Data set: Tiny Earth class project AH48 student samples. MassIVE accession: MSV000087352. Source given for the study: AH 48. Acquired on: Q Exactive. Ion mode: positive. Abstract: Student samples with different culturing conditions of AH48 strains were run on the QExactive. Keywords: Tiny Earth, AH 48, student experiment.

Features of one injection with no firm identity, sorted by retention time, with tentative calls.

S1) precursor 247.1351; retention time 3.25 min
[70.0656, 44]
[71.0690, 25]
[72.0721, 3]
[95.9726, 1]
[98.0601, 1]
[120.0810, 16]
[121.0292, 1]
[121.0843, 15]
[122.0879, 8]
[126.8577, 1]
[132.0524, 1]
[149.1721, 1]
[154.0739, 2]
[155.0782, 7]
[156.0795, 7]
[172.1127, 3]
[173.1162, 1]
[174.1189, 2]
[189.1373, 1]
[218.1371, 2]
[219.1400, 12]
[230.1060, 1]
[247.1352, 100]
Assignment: Mass differences fit CO to 219.1400.

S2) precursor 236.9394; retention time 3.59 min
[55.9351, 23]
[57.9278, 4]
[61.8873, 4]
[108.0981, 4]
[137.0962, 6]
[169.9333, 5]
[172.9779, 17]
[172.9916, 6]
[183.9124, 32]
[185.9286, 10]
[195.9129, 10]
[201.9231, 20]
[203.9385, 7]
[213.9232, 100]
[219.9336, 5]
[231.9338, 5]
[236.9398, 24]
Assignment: Reads as inorganic or metal-containing ion. Confidence 0.80.

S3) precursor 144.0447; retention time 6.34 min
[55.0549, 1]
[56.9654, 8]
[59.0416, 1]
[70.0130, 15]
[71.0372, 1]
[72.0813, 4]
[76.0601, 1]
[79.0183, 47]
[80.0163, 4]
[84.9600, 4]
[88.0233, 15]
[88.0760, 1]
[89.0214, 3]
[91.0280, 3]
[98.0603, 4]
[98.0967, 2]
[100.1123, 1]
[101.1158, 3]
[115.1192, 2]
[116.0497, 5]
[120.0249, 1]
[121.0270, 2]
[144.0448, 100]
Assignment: Best ion formula, uncertain: C9H6NO+. This spectrum alone may not be enough to confirm it. Confidence 0.82.

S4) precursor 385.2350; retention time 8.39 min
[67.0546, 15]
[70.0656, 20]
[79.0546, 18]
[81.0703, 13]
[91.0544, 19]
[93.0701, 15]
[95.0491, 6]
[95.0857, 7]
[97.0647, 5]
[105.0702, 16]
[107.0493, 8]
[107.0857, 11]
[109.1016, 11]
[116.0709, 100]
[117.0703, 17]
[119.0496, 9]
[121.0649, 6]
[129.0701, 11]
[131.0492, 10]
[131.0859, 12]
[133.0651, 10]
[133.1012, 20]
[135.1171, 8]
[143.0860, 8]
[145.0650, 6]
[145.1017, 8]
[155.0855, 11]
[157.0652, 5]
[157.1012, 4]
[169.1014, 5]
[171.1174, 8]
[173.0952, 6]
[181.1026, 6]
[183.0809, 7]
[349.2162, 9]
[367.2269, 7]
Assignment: Candidate ion formulas, none certain: C19H33N2O6+ 0.89. The first would be C19H32N2O6 as [M+H]+. Under C19H33N2O6+: fragments: 133.1012 C10H13+, 116.0709 C5H10NO2+.

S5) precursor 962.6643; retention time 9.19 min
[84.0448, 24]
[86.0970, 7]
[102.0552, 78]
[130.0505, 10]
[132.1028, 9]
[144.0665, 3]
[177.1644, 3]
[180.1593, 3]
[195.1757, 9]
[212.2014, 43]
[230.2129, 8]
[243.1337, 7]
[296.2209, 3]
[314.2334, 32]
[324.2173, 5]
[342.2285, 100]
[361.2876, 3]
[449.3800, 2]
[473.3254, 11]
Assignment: Ion C48H92N5O14+, likely [2M+NH4]+ of C24H44N2O7; structure open. Likely class: Carboxylic acids and derivatives. This ion alone may not settle the call. Confidence 0.86.

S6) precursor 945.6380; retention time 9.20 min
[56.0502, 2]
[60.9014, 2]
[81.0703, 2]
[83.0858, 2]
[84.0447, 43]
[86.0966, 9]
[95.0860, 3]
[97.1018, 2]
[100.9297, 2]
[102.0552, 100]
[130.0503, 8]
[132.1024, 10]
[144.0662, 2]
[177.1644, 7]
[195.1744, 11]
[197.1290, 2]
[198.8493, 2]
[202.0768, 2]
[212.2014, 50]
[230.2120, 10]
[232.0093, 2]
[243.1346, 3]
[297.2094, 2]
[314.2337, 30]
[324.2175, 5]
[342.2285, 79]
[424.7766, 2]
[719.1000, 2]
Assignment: Best ion formula, uncertain: C48H89N4O14+. This ion alone may not settle the call. Confidence 0.62.

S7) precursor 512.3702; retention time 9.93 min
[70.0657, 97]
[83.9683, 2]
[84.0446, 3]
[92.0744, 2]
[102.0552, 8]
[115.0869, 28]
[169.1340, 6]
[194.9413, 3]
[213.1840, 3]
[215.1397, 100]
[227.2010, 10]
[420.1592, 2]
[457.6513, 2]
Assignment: Best ion formula, uncertain: C27H50N3O6+. Confidence 0.76.

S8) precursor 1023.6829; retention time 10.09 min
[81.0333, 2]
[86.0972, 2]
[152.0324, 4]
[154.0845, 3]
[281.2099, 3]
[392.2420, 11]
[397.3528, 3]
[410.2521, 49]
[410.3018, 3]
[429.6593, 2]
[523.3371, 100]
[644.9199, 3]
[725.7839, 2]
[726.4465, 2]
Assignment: Composition C52H96N4NaO14+; not identified further. This ion alone may not settle the call. Much of the strong signal is not assigned to this ion.

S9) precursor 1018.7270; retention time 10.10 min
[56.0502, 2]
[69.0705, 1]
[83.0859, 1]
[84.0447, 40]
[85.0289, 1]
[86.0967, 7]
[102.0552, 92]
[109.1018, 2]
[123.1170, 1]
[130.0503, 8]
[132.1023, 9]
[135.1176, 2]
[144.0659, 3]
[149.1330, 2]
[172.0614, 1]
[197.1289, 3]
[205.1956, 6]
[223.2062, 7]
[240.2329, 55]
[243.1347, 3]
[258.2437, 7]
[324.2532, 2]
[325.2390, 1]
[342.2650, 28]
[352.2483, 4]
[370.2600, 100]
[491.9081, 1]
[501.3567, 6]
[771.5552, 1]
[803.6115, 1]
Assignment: Ion C52H100N5O14+, likely [2M+NH4]+ of C26H48N2O7; structure open. Likely class: Carboxylic acids and derivatives. This ion alone may not settle the call. Confidence 0.84.

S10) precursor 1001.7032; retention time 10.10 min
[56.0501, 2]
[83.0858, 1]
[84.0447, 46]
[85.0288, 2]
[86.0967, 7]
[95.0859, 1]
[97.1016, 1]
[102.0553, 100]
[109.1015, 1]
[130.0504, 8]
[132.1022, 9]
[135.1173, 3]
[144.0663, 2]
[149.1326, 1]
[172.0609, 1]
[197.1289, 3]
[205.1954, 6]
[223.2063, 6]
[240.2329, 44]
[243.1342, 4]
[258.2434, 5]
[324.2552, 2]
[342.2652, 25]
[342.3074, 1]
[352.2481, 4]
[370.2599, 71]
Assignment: Ion C52H97N4O14+, likely [2M+H]+ of C26H48N2O7; structure open. Likely class: Carboxylic acids and derivatives. This ion alone may not settle the call. Confidence 0.84.

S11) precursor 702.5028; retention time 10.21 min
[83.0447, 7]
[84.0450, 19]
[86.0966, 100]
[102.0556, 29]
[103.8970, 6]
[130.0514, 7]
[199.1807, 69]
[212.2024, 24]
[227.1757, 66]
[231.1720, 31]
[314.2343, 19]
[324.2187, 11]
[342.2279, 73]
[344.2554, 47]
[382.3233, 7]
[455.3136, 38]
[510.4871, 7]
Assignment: Best ion formula, uncertain: C35H68N5O9+. This ion alone may not settle the call. Confidence 0.89.

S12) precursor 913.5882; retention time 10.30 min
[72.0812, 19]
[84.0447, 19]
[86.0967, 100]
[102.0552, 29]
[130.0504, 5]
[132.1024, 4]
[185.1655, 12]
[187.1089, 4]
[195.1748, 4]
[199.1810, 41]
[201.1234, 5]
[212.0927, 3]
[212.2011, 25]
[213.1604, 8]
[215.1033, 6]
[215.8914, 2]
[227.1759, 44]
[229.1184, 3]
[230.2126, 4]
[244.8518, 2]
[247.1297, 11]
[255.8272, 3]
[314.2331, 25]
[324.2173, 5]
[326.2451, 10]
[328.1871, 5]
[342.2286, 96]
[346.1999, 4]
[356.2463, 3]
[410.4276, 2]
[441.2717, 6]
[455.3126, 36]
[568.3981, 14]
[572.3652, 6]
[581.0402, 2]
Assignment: Unassigned.

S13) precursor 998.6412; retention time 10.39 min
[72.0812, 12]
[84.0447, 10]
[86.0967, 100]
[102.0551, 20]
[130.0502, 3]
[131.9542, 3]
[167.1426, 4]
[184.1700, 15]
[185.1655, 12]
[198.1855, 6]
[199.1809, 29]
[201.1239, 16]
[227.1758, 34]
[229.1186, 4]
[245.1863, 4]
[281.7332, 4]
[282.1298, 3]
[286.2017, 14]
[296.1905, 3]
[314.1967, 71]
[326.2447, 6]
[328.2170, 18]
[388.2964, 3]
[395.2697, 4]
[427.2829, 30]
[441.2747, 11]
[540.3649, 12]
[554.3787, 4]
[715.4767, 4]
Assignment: No annotation.

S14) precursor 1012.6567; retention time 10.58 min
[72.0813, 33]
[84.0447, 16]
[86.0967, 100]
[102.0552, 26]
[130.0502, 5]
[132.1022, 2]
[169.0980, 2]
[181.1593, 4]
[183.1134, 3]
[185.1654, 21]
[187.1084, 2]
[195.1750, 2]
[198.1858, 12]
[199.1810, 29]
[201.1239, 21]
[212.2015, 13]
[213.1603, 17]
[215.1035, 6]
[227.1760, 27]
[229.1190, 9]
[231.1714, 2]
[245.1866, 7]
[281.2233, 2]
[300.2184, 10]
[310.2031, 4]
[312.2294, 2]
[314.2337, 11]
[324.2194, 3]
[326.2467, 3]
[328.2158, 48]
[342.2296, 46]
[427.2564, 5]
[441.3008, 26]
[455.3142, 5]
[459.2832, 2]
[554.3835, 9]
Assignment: Main product ions: 227.1760 C12H23N2O2+, 201.1239 C9H17N2O3+, 199.1810 C11H23N2O+, 102.0552 C4H8NO2+, 86.0967 C5H12N+, 72.0813 C4H10N+. Ion C50H90N7O14+, likely [M+H]+ of C50H89N7O14; structure open. Confidence 0.89.
Chance of each structure for C50H89N7O14 [M+H]+: CCCCCCCCCC(O)CC(=O)NC(CCC(=O)O)C(=O)NC(CC(C)C)C(=O)NC(CC(C)C)C(=O)NC(C(=O)NC(CC(=O)O)C(=O)NC(CC(C)C)C(=O)NC(CC(C)C)C(=O)O)C(C)C (in silico): 0.19 | something else: 0.81

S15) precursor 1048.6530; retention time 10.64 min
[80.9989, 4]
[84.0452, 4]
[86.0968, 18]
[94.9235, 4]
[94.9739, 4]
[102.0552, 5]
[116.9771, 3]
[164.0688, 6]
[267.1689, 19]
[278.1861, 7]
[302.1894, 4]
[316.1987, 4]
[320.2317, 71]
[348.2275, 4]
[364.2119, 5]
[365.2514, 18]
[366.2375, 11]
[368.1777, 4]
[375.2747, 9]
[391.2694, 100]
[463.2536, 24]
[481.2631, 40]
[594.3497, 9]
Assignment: Ion C51H91N7NaO14+, likely [M+Na]+ of C51H91N7O14; structure open. This ion alone may not settle the call. Confidence 0.80.

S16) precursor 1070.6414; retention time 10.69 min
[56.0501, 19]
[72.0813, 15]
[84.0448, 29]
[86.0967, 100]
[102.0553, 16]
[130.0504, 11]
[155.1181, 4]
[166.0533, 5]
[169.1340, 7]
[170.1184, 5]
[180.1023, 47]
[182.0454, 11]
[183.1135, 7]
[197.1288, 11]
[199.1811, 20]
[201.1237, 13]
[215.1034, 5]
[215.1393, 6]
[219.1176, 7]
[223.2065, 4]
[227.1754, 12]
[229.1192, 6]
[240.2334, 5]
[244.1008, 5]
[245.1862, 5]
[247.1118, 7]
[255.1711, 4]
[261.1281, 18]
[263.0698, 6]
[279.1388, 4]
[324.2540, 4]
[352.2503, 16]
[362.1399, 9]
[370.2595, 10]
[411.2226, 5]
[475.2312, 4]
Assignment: Fragment formulas: 199.1811 C11H23N2O+, 86.0967 C5H12N+, 84.0448 C4H6NO+, 56.0501 C3H6N+. Ion C52H92N7O14S+, likely [M+H]+ of C52H91N7O14S; structure open. Confidence 0.79.
